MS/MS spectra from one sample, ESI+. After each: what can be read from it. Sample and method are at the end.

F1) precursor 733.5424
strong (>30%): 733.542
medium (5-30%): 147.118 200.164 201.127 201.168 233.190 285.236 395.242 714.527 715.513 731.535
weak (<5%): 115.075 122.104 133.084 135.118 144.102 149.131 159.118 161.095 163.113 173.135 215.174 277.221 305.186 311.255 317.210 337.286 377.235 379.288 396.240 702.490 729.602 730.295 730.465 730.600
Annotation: By mass alone: 163.113 C11H15O+, 159.118 C12H15+. Formula: undetermined. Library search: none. Retention time: 552 s.

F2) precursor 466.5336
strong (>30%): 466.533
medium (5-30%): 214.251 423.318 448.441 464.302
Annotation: Tentative composition C32H68N+. This scan alone may not settle the call. Retention time: 572 s.

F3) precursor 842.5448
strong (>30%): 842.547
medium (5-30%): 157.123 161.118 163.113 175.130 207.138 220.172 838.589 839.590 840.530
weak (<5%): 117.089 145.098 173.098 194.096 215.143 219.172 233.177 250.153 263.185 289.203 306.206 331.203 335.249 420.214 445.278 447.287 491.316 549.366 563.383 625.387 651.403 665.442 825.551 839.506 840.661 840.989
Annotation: By mass alone: 163.113 C11H15O+, 157.123 C9H17O2+. Formula: undetermined. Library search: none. Retention time: 577 s.

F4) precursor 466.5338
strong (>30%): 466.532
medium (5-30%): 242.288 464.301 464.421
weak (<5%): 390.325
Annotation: Tentative composition C32H68N+. Retention time: 577 s.

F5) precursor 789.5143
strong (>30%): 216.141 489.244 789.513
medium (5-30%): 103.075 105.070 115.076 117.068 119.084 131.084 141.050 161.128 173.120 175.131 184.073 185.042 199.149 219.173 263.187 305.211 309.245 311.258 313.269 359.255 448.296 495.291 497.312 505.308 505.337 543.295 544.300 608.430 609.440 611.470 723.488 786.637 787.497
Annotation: By mass alone: 115.076 C6H11O2+, 105.070 C8H9+. Formula: undetermined. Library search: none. Retention time: 580 s.

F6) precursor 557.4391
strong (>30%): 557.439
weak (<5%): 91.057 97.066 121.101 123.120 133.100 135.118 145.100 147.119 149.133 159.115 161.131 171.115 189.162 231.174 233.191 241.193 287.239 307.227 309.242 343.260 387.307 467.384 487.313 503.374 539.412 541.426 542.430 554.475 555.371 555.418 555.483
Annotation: By mass alone: 149.133 C11H17+, 145.100 C11H13+, 121.101 C9H13+. Formula: undetermined. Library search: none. Retention time: 593 s.

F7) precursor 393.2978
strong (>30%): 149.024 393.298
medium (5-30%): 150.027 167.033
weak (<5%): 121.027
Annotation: C22H42NaO4+; most likely C22H42O4 as [M+Na]+. No structure assigned. Retention time: 597 s.

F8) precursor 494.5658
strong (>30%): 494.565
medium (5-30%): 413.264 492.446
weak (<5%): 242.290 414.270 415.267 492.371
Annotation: Tentative composition C34H72N+. This scan alone may not settle the call. Retention time: 598 s.

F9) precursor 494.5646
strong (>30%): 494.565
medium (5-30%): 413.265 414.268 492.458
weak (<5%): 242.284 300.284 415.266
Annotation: Tentative composition C34H72N+. This scan alone may not settle the call. Retention time: 601 s.

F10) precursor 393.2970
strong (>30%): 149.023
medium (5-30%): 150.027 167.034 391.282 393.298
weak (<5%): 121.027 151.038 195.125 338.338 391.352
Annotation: C22H42NaO4+; most likely C22H42O4 as [M+Na]+. No structure assigned. Retention time: 605 s.

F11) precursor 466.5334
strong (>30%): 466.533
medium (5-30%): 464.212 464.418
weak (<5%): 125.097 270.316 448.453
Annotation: Composition C32H68N+; not identified further. This scan alone may not settle the call. Retention time: 607 s.

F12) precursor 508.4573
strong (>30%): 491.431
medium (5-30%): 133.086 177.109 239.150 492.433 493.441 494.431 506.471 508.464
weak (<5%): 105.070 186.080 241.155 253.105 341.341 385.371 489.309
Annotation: Mass differences fit NH3 to 491.431. By mass alone: 133.086 C6H13O3+. Formula: undetermined. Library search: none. Retention time: 617 s.

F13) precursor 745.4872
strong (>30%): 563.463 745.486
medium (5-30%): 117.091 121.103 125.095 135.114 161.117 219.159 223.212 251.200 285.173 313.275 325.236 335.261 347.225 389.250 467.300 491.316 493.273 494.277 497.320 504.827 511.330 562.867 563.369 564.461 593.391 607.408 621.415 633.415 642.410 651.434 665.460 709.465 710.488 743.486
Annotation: Mass differences fit 2 H2O to 709.465. Formula: undetermined. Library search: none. Retention time: 618 s.

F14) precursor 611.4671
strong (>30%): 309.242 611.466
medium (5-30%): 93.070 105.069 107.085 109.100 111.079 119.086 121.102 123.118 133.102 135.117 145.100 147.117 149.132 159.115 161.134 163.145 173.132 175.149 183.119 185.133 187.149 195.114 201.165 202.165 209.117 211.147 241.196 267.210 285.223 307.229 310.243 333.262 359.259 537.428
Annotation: Tentative composition C39H63O5+. Estimated probability 0.90. Retention time: 621 s.
Annotated peaks: 611.466 C39H63O5+ (precursor); 537.428 C36H57O3+ (C3H6O2 lost); 359.259 C23H35O3+; 333.262 C18H37O5+; 309.242 C19H33O3+; 285.223 C20H29O+; 267.210 C20H27+; 241.196 C18H25+; 211.147 C16H19+; 209.117 C12H17O3+; 201.165 C15H21+; 187.149 C14H19+; 185.133 C14H17+; 173.132 C13H17+; 149.132 C11H17+; 147.117 C11H15+; 135.117 C10H15+; 133.102 C10H13+; 121.102 C9H13+; 119.086 C9H11+; 111.079 C7H11O+; 109.100 C8H13+; 107.085 C8H11+; 105.069 C8H9+; 93.070 C7H9+

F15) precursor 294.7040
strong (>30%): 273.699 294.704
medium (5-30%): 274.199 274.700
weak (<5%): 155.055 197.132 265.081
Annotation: Likely inorganic or metal-containing ion. This scan alone may not settle the call. Estimated probability 0.78. Retention time: 638 s.

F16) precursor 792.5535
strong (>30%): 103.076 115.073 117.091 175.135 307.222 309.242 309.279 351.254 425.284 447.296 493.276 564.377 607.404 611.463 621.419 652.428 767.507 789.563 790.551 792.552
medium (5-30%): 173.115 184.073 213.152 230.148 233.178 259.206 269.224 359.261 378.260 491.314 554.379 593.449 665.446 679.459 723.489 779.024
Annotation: Tentative composition C45H79NO8P+. This scan alone may not settle the call. Estimated probability 0.65. Retention time: 638 s.
Annotated peaks: 679.459 C38H66NO7P+•; 554.379 C27H57NO8P+; 491.314 C25H48O7P+; 359.261 C26H33N+•; 351.254 C21H35O4+; 309.279 C20H37O2+; 309.242 C19H33O3+; 259.206 C18H27O+; 233.178 C15H23NO+•; 213.152 C15H19N+•; 184.073 C5H15NO4P+; 175.135 C12H17N+•; 117.091 C6H13O2+; 103.076 C5H11O2+

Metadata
Organism or sample type: Cyanobacteria
Mass spectrometer: maXis
Study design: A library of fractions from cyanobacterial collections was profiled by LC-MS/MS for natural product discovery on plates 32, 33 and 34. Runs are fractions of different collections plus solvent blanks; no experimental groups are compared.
Study: Cyanobacteria Plate 32 33 34
MassIVE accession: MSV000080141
